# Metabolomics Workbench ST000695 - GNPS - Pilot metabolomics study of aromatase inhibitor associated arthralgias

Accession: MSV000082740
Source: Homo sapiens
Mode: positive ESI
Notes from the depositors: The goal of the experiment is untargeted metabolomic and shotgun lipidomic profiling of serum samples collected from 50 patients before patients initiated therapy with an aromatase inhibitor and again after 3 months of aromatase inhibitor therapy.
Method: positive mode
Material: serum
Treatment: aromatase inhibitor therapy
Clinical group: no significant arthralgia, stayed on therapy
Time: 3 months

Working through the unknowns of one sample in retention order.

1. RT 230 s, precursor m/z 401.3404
LARGE (>30%): 401.3409 [precursor]
MEDIUM (5-30%): 383.3310 [C27H43O+ loss of H2O],365.3154,177.1233
SMALL (<5%): 159.1181 [C12H15+],215.1362,119.0852 [C9H11+],149.0946,211.1537,271.2047 [C19H27O+],147.1144,287.2764 [C21H35+],203.1450 [C14H19O+],229.1606 [C16H21O+],97.0624,109.1007 [C8H13+],157.1015 [C12H13+],95.0862 [C7H11+],175.1142,301.2984,285.2183,97.1021,259.2336,57.0739,123.0788,189.1343,179.1819,384.2899
Annotation?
Likely formula C27H44O2 ([M+H]+, ion C27H45O2+). Likely class: Steroids and steroid derivatives.
Ranked candidates for C27H44O2 [M+H]+: alfacalcidol, C=C1C(=CC=C2CCCC3(C)C2CCC3C(C)CCCC(C)C)CC(O)CC1O (27%); 7-Dehydrocholesterol 5,6-oxide, CC(C)CCCC(C)C1CCC2C3=CC4OC45CC(O)CCC5(C)C3CCC21C (5%); cholesta-5,7-dien-3beta,25-diol, CC(CCCC(C)(C)O)C1CCC2C3=CC=C4CC(O)CCC4(C)C3CCC21C (5%); Cholesta-5,7-diene-1,3-diol, CC(C)CCCC(C)C1CCC2C3=CC=C4CC(O)CC(O)C4(C)C3CCC21C (5%); something else (58%)

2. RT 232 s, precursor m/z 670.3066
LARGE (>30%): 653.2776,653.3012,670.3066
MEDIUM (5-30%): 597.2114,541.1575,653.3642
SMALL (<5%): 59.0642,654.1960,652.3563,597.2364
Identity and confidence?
Candidate ion formulas, none certain: C32H48NO14+ (73% of fragment height).

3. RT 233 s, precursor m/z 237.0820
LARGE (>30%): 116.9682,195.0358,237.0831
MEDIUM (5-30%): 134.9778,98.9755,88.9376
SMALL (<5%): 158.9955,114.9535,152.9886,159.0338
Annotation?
Reads as calcium adduct ion (CaC8H21O3S+).
